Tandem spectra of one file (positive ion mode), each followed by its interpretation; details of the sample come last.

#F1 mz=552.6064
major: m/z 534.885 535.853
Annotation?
Ion formula probably C37H78NO+. Elutes at 4753 s.

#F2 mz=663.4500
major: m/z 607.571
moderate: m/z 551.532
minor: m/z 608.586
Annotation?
Ion formula C42H64O4P+; adduct and structure open. This scan alone may not settle the call. Some main peaks are unassigned, so the spectrum may be mixed. Elutes at 4741 s.

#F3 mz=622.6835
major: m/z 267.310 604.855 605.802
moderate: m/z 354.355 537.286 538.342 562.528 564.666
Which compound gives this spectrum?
Ion formula probably C42H88NO+. This scan alone may not settle the call. Elutes at 4746 s.

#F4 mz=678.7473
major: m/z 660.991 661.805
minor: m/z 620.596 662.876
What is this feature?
Reads as inorganic or metal-containing ion. This scan alone may not settle the call. Elutes at 4744 s.

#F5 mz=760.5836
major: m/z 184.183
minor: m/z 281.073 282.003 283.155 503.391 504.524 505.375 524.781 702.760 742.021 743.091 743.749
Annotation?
Ion formula probably C42H83NO8P+. Elutes at 4739 s.

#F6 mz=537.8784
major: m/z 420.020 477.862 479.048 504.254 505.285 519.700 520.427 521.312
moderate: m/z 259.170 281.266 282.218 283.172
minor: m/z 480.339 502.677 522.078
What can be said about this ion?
Reads as inorganic or metal-containing ion. This scan alone may not settle the call. Elutes at 4703 s.

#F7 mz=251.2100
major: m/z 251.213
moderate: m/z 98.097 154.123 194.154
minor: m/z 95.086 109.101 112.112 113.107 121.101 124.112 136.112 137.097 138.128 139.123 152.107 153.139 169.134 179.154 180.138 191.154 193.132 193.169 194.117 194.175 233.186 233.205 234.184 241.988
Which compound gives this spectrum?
Formula candidates: C15H27N2O+ 0.73. The first would be C15H26N2O as [M+H]+. If C15H27N2O+: assigned ions: 194.154 C12H20NO+, 154.123 C9H16NO+, 139.123 C8H15N2+, 98.097 C6H12N+. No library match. Elutes at 4709 s.

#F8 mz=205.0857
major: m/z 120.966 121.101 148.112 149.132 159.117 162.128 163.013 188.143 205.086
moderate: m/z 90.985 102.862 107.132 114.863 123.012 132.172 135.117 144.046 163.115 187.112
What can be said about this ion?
Ion formula probably C12H13O3+. This scan alone may not settle the call. Elutes at 4733 s.

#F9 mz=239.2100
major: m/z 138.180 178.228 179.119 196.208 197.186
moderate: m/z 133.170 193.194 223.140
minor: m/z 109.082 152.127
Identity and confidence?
Ion formula C14H27N2O+; adduct and structure open. This scan alone may not settle the call. Some main peaks are unassigned, so the spectrum may be mixed. Elutes at 4734 s.

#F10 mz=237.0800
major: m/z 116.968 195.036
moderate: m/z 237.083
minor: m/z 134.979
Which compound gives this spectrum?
Reads as calcium adduct ion (CaC8H21O3S+). Elutes at 4751 s.

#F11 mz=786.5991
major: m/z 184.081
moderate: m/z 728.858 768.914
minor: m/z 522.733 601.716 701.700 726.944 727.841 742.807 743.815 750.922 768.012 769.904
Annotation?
Ion formula probably C44H85NO8P+. Elutes at 4762 s.

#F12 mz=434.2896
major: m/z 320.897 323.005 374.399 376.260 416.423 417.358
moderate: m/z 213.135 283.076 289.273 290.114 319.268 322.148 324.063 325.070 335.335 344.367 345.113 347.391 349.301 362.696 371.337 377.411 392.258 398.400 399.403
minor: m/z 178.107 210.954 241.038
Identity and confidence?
Ion formula probably C25H40NO5+. Some main peaks are unassigned, so the spectrum may be mixed. Elutes at 4728 s.

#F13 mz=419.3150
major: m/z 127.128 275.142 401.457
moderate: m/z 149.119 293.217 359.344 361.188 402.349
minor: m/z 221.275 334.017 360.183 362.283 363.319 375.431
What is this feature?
Ion formula probably C26H43O4+. This scan alone may not settle the call. Some main peaks are unassigned, so the spectrum may be mixed. Elutes at 4722 s.

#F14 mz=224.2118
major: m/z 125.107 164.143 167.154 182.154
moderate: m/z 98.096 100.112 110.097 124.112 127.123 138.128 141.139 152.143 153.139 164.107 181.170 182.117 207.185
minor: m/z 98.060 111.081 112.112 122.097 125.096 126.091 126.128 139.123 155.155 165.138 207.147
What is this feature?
Mass differences fit NH3 to 207.185. Assigned ions: 207.185 C13H23N2+, 181.170 C11H21N2+, 167.154 C10H19N2+, 164.143 C11H18N+, 125.107 C7H13N2+, 98.096 C6H12N+. Ion C13H26N3+, likely [M+H]+ of C13H25N3; structure open. Elutes at 4757 s.
Ranked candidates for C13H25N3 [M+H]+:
0.11 CC(C)C1N2CC3(C)CN1CC(C)(C2)C3N
0.89 something else

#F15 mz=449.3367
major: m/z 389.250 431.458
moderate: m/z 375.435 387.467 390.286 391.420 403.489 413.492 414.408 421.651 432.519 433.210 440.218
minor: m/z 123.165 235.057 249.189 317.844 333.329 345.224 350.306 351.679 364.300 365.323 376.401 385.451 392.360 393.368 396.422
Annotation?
Ion formula probably C26H45N2O4+. This scan alone may not settle the call. Some main peaks are unassigned, so the spectrum may be mixed. Elutes at 4757 s.

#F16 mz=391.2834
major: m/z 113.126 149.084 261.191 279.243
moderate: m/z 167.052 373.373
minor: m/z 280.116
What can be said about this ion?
Ion formula probably C24H39O4+. This scan alone may not settle the call. Some main peaks are unassigned, so the spectrum may be mixed. Elutes at 4754 s.

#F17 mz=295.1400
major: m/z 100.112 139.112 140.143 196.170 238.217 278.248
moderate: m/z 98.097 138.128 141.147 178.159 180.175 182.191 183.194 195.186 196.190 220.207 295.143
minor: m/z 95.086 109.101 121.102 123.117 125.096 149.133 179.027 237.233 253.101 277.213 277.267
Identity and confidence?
Small ions: 140.143 C9H18N+, 138.128 C9H16N+, 100.112 C6H14N+, 98.097 C6H12N+. No confident formula. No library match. Elutes at 4712 s.

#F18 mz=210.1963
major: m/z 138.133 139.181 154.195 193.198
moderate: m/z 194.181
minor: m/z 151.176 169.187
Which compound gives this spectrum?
Ion formula C12H24N3+; adduct and structure open. This scan alone may not settle the call. Some main peaks are unassigned, so the spectrum may be mixed. Elutes at 4717 s.

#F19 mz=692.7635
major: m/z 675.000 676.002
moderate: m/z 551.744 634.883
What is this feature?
Reads as inorganic or metal-containing ion. This scan alone may not settle the call. Elutes at 4720 s.

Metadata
Source: Homo sapiens
MS platform: LTQ Orbitrap Velos
This injection: time: 24 h; treatment: mock infection; material: primary human airway epithelial cells; method: lipidomics LC-MS/MS positive mode, HSS T3 column, LTQ Orbitrap Velos
Title: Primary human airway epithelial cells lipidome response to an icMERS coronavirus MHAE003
